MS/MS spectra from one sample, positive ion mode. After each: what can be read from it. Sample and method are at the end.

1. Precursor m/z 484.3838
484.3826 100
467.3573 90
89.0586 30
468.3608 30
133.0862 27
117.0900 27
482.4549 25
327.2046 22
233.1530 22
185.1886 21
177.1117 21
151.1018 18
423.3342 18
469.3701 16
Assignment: Likely formula C24H50O8 ([M+NH4]+, ion C24H54NO8+). Elutes at 380 s.

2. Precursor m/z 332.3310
332.3316 100 C23H42N+ precursor
330.3145 13
240.2676 10 C16H34N+ loss of C7H8
91.0533 9 C7H7+
136.1116 9 C9H14N+
241.2738 3
89.0586 2
238.2513 1
177.1129 1
195.1243 1
312.2507 1
296.3285 1
286.2156 1
239.2546 1
Assignment: Composition C23H42N+; not identified further. Class: Benzene and substituted derivatives. (p = 0.98). Elutes at 382 s.

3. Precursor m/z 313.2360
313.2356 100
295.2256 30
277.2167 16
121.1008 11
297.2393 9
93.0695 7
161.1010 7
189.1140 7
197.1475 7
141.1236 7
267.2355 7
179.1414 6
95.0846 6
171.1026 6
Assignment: Best ion formula, uncertain: C18H33O4+. Elutes at 383 s.

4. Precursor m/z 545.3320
227.1280 100 C12H19O4+
527.3218 82 C28H47O9+ loss of H2O
213.1111 78 C11H17O4+
357.2264 76 C19H33O6+
371.2423 47 C20H35O6+
401.2180 43 C20H33O8+
383.2062 42 C20H31O7+
528.3258 33
171.1011 24 C9H15O3+
402.2172 23
157.0856 22 C8H13O3+
358.2334 22
125.0948 19
384.2127 19 C20H32O7+•
Assignment: Best ion formula, uncertain: C28H49O10+. Elutes at 385 s.

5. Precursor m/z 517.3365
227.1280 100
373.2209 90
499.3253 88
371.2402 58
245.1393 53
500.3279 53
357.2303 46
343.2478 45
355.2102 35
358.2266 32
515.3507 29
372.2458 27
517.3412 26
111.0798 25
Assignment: Mass differences fit H2O to 499.3253. Ranked ion formulas (unconfirmed): C26H46N4NaO5+ 0.09. Elutes at 386 s.

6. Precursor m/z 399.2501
399.2504 100 C18H40O7P+ precursor
299.1617 71 C12H28O6P+
199.0728 45 C6H16O5P+
101.0951 18 C6H13O+
300.1634 14
200.0788 6
143.0105 5 C2H8O5P+
98.9825 5
95.0865 4 C7H11+
296.2958 4
127.0747 4 C7H11O2+
187.0974 3 C9H15O4+
85.0983 3
383.3329 3
Assignment: Likely Tri(butoxyethyl)phosphate, CCCCOCCOP(=O)(OCCOCCCC)OCCOCCCC (C18H39O7P, [M+H]+). (p = 0.86). Elutes at 386 s.
Candidates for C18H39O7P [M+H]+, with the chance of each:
- Tri(butoxyethyl)phosphate, CCCCOCCOP(=O)(OCCOCCCC)OCCOCCCC, p=0.86
- tris[2-(2-methylpropoxy)ethyl] phosphate, CC(C)COCCOP(=O)(OCCOCC(C)C)OCCOCC(C)C, p=0.03
- not listed, p=0.11

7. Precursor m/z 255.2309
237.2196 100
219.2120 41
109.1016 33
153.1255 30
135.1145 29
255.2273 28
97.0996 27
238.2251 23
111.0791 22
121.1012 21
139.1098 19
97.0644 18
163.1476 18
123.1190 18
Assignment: Composition C16H31O2+; not identified further. A better scan would help confirm this. Elutes at 387 s.

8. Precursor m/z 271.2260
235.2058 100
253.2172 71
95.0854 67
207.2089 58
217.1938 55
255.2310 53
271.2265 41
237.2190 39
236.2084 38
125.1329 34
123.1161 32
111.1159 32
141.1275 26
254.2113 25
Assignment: Best ion formula, uncertain: C16H31O3+. Elutes at 387 s.

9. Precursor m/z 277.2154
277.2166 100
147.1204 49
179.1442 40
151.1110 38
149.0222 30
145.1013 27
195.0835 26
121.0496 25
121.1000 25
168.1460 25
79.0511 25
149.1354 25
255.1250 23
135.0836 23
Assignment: Composition C18H29O2+; not identified further. A better scan would help confirm this. Some main peaks are unassigned, so the spectrum may be mixed. Elutes at 387 s.

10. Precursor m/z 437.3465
283.1750 100 C12H27O7+
133.0856 27 C6H13O3+
177.1112 21 C8H17O4+
423.3318 10 C22H47O7+ loss of CH2
284.1818 7
89.0597 7 C4H9O2+
134.0920 5
297.1518 5
239.1488 5 C10H23O6+
107.0830 5
195.1252 5
421.3503 5
285.1820 4
419.2745 4
Assignment: Likely formula C23H48O7 ([M+H]+, ion C23H49O7+). Class: Organooxygen compounds. (p = 0.77). Elutes at 391 s.
Candidates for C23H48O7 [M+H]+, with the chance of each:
- CCCCCCCCCC(C)OCCOCCOCCOCCOCCOCCO (in silico), p=0.08
- CCCCCCC(CCCC)OCCOCCOCCOCCOCCOCCO, p=0.06
- not listed, p=0.86

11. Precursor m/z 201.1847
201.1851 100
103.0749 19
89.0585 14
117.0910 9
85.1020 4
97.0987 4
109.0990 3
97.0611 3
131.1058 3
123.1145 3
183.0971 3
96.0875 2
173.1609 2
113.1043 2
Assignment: Composition C12H25O2+; not identified further. Elutes at 392 s.

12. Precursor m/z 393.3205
239.1488 100 C10H23O6+
133.0852 31
322.3462 17
89.0599 13
240.1500 13
149.0247 11
379.3081 10
134.0873 9
109.0645 9 C7H9O+
391.3300 9
99.0845 8
177.1119 8
163.1437 8
245.1424 8
Assignment: Likely formula C21H44O6 ([M+H]+, ion C21H45O6+). A better scan would help confirm this. (p = 0.92). Elutes at 392 s.
Candidates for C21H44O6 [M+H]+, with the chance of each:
- 2-[2-[2-[2-(2-undecoxyethoxy)ethoxy]ethoxy]ethoxy]ethanol, CCCCCCCCCCCOCCOCCOCCOCCOCCO, p=0.16
- CCCCCCCCCC(C)OCCOCCOCCOCCOCCO, p=0.11
- not listed, p=0.73

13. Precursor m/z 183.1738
95.0854 100 C7H11+ loss of C5H12O
109.1010 57 C8H13+ loss of C4H10O
183.1738 48 C12H23O+ precursor
85.1004 46 C6H13+ loss of C6H10O
83.0834 40
81.0686 36
156.1382 23
97.1007 19 C7H13+ loss of C5H10O
123.1161 18 C9H15+ loss of C3H8O
123.0815 12
165.0878 12
85.0653 11 C5H9O+ loss of C7H14
99.1183 11
165.1228 9
Assignment: Likely formula C12H22O ([M+H]+, ion C12H23O+). (p = 0.87). Elutes at 392 s.
Candidates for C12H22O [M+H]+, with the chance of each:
- Cyclododecanone, O=C1CCCCCCCCCCC1, p=0.06
- dodec-8-enal, CCCC=CCCCCCCC=O, p=0.04
- not listed, p=0.90

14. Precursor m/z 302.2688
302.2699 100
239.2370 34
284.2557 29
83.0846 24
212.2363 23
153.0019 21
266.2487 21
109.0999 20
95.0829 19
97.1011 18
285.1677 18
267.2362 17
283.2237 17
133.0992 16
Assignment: Best ion formula, uncertain: C17H36NO3+. Elutes at 393 s.

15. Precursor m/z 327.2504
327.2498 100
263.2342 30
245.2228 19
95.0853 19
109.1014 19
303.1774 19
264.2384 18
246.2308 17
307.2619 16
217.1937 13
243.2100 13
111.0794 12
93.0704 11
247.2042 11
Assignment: Best ion formula, uncertain: C17H36NaO4+. Another ion of the same compound would help confirm this. Elutes at 393 s.

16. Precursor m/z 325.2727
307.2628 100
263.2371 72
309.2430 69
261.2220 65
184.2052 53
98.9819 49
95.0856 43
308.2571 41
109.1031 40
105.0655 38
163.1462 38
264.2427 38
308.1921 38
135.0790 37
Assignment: Mass differences fit H2O to 307.2628. Low-mass fragments fit 105.0655 C3H9N2O2+, 95.0856 C7H11+. Elutes at 394 s.

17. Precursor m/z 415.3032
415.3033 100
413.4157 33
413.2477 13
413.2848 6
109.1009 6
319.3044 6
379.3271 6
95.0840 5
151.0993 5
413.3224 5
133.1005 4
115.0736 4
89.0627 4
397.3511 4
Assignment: Best ion formula, uncertain: C21H44NaO6+. Another ion of the same compound would help confirm this. Elutes at 398 s.

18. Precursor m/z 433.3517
145.1222 100 C8H17O2+
215.1230 12
371.2954 12
146.1242 12
431.3978 10
397.2599 9
335.2799 9 C18H39O5+ loss of C6H10O
123.1155 9
431.3597 9
241.2069 8
399.3214 8
247.2449 8
415.3351 7
251.1775 7
Assignment: Best ion formula, uncertain: C24H49O6+. (p = 0.56). Elutes at 399 s.

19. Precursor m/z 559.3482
371.2419 100 C20H35O6+
227.1264 90 C12H19O4+
415.2323 80 C21H35O8+
541.3384 56 C29H49O9+ loss of H2O
397.2221 44 C21H33O7+
171.0990 31
125.0943 25
189.1123 23 C9H17O4+
213.1116 20 C11H17O4+
228.1264 19
372.2495 17
97.1011 17 C7H13+
542.3444 17
398.2213 16
Assignment: Best ion formula, uncertain: C29H51O10+. Elutes at 401 s.

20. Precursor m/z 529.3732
529.3728 100 C29H53O8+ precursor
403.2315 44 C20H35O8+
133.0858 38
177.1118 33
247.2053 31 C17H27O+
291.2322 26 C19H31O2+
89.0593 22
121.0643 21 C8H9O+
335.2549 17
165.0897 13
292.2338 12
317.2449 10
404.2395 10
147.0770 9
Assignment: Likely formula C29H52O8 ([M+H]+, ion C29H53O8+). (p = 0.89). Elutes at 407 s.
Candidates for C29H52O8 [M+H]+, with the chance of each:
- CCCCCCC(C)(C)c1ccc(OCCOCCOCCOCCOCCOCCOCCO)cc1, p=0.09
- CCCCCCCCCc1ccc(OCCOCCOCCOCCOCCOCCOCCO)cc1, p=0.08
- not listed, p=0.83

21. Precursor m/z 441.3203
315.1800 100 C16H27O6+
441.3193 61 C25H45O6+ precursor
133.0859 27
316.1823 18
291.2314 18 C19H31O2+
121.0635 18
165.0904 17 C10H13O2+
247.2043 14 C17H27O+
89.0590 14
209.1153 13
177.1121 10
317.1756 9
335.2520 7
227.1271 6 C12H19O4+
Assignment: Likely formula C25H44O6 ([M+H]+, ion C25H45O6+). (p = 0.90). Elutes at 408 s.
Candidates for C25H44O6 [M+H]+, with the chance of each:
- CCCCCCC(C)(C)c1ccc(OCCOCCOCCOCCOCCO)cc1, p=0.23
- CCCCCCCCCc1ccc(OCCOCCOCCOCCOCCO)cc1, p=0.22
- not listed, p=0.55

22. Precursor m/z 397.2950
271.1538 100 C14H23O5+
121.0647 22 C8H9O+
397.2940 21 C23H41O5+ precursor
165.0897 19
133.0838 18
272.1574 16
89.0579 12
298.3420 10
247.2041 9 C17H27O+
127.1476 7 C9H19+
209.1173 7 C12H17O3+
299.3466 6
147.0775 5
248.2105 5
Assignment: Best ion formula, uncertain: C23H41O5+. A better scan would help confirm this. (p = 0.75). Elutes at 409 s.
Candidates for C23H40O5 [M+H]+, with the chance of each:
- nonoxynol 4, CCCCCCCCCc1ccc(OCCOCCOCCOCCO)cc1, p=0.13
- 2-[2-[2-(2-nonoxyethoxy)ethoxy]ethoxy]ethoxybenzene, CCCCCCCCCOCCOCCOCCOCCOc1ccccc1, p=0.03
- not listed, p=0.84

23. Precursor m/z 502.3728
485.3447 100 C27H49O7+ loss of NH3
502.3724 40 C27H52NO7+ precursor
165.0894 24
133.0863 21
486.3477 21
121.0657 19 C8H9O+
359.2052 19 C18H31O7+
291.2313 17
247.2054 15 C17H27O+
245.1396 10 C12H21O5+
425.3111 10
483.3554 10
487.3519 10
483.3075 9
Assignment: Best ion formula, uncertain: C27H52NO7+. A better scan would help confirm this. (p = 0.70). Elutes at 409 s.
Candidates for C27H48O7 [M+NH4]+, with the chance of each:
- CCCCCCCCCc1ccc(OCCOCCOCCOCCOCCOCCO)cc1, p=0.12
- not listed, p=0.88

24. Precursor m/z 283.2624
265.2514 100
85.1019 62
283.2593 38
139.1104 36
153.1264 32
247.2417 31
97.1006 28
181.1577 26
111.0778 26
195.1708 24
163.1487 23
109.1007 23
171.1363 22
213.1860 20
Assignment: Composition C18H35O2+; not identified further. Elutes at 409 s.

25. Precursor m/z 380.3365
363.3102 100 C20H43O5+ loss of NH3
364.3117 23
195.1227 21 C8H19O5+
133.0850 19
319.2794 12
89.0592 8
177.1108 6
151.0962 6 C6H15O4+
257.2459 5
365.3129 4
90.0637 3
345.2769 3
196.1243 3
361.2884 2
Assignment: Likely 3,6,9,12-Tetraoxatetracosan-1-ol, CCCCCCCCCCCCOCCOCCOCCOCCO or a close isomer (C20H42O5, [M+NH4]+). (p = 0.83). Elutes at 420 s.
Candidates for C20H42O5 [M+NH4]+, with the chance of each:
- 3,6,9,12-Tetraoxatetracosan-1-ol, CCCCCCCCCCCCOCCOCCOCCOCCO, p=0.83
- not listed, p=0.17

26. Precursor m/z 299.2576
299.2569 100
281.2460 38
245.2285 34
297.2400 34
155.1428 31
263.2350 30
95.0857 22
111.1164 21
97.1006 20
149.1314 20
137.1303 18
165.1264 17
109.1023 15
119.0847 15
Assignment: Composition C18H35O3+; not identified further. A better scan would help confirm this. Elutes at 421 s.

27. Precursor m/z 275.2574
107.0698 100 C4H11O3+
89.0589 28
275.2591 20 C16H35O3+ precursor
85.1007 9 C6H13+
149.0219 7
125.0857 7
151.0798 6
179.1053 6
108.0755 5
252.1520 5
100.1242 5
99.1162 5 C7H15+
193.0838 5
166.0899 5
Assignment: Likely formula C16H34O3 ([M+H]+, ion C16H35O3+). A better scan would help confirm this. (p = 0.74). Elutes at 421 s.
Candidates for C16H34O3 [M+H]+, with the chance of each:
- 2-(2-dodecoxyethoxy)ethanol, CCCCCCCCCCCCOCCOCCO, p=0.13
- 1-[2-(2,6,8-trimethylnonan-4-yloxy)ethoxy]ethanol, CC(C)CC(C)CC(CC(C)C)OCCOC(C)O, p=0.03
- not listed, p=0.84

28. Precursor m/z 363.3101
363.3108 100 C20H43O5+ precursor
195.1219 66 C8H19O5+
89.0587 51
133.0859 39
177.1115 21
361.3628 18
257.2500 16
169.1929 13
308.2999 11
85.1023 10
326.3037 9
99.1155 8
151.0959 8 C6H15O4+
213.2150 7
Assignment: Likely formula C20H42O5 ([M+H]+, ion C20H43O5+). A better scan would help confirm this. (p = 0.74). Elutes at 421 s.
Candidates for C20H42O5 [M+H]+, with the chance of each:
- 3,6,9,12-Tetraoxatetracosan-1-ol, CCCCCCCCCCCCOCCOCCOCCOCCO, p=0.39
- not listed, p=0.61

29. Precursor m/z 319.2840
151.0969 100 C6H15O4+
133.0853 30
319.2854 26 C18H39O4+ precursor
89.0582 23
107.0687 17
85.1010 14 C6H13+
90.0626 12
97.0994 9
151.1483 9 C11H19+
113.1325 9 C8H17+
152.0981 7
284.2003 6
192.1623 6
299.2177 6
Assignment: Likely formula C18H38O4 ([M+H]+, ion C18H39O4+). Class: Organooxygen compounds. (p = 0.79). Elutes at 422 s.
Candidates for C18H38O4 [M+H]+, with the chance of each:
- Triethylene Glycol Monododecyl Ether, CCCCCCCCCCCCOCCOCCOCCO, p=0.18
- not listed, p=0.82

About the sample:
Listed for the study as a whole: Homo sapiens, environmental samples
Mass spectrometer: maXis
Preparation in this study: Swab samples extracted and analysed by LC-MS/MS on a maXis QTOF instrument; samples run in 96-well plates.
This injection: material: house floor surface
Title: Amazon skin and environmental samples
Tags: Amazon, skin, environment
